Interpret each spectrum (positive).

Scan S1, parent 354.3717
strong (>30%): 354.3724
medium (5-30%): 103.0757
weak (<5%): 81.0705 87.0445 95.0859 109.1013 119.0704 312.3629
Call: Losses from the precursor: C2H2O to 312.3629. Small ions: 103.0757 C5H11O2+, 95.0859 C7H11+, 87.0445 C4H7O2+. Elutes at 8.2 min.

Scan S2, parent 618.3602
strong (>30%): 87.0446 [C4H7O2+] 121.0650 [C8H9O+] 177.1272 [C12H17O+] 191.1065 [C12H15O2+] 207.1015 [C12H15O3+] 263.1642 [C16H23O3+] 277.1434 [C16H21O4+]
medium (5-30%): 89.0601 133.0862 144.0655 163.0754 [C10H11O2+] 191.1425 [C13H19O+] 217.1222 [C14H17O2+] 219.1381 [C14H19O2+] 233.1167 277.1790 545.2726
weak (<5%): 135.0802 [C9H11O+] 221.0813 [C12H13O4+]
Call: C34H52NO9+; most likely C34H48O9 as [M+NH4]+. No structure assigned. A better scan would help confirm this. Elutes at 8.2 min.

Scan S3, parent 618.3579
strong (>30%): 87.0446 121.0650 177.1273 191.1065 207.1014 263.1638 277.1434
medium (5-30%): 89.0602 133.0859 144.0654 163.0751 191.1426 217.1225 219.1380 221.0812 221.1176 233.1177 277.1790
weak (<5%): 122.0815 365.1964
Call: Small ions: 144.0654 C6H10NO3+, 121.0650 C8H9O+, 89.0602 C4H9O2+, 87.0446 C4H7O2+. Elutes at 8.2 min.

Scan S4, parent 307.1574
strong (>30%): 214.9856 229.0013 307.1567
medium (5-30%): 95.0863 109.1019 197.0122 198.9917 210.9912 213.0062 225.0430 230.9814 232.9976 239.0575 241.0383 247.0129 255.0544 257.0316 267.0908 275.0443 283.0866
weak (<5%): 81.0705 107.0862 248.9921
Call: Small ions: 109.1019 C8H13+, 95.0863 C7H11+. Elutes at 8.2 min.

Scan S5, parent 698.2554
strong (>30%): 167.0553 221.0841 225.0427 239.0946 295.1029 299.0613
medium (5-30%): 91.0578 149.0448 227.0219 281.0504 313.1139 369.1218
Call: Likely siloxane background ion. Elutes at 8.3 min.

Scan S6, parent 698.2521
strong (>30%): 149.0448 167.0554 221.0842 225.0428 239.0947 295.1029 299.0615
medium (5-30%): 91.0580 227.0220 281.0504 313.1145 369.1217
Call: Likely siloxane background ion. Elutes at 8.3 min.

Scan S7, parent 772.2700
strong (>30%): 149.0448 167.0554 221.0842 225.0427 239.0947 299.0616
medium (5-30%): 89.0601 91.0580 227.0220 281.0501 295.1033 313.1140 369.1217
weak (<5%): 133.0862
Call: Likely siloxane background ion. Elutes at 8.3 min.

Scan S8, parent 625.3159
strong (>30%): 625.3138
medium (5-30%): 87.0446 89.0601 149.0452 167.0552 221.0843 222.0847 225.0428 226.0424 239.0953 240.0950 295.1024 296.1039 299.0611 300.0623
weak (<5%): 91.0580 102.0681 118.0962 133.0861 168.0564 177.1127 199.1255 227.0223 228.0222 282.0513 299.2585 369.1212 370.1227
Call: Tentative composition C34H50KO8+. This ion alone may not settle the call. Elutes at 8.3 min.

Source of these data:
Mass spectrometer: Q Exactive
Run type: blank
Dataset: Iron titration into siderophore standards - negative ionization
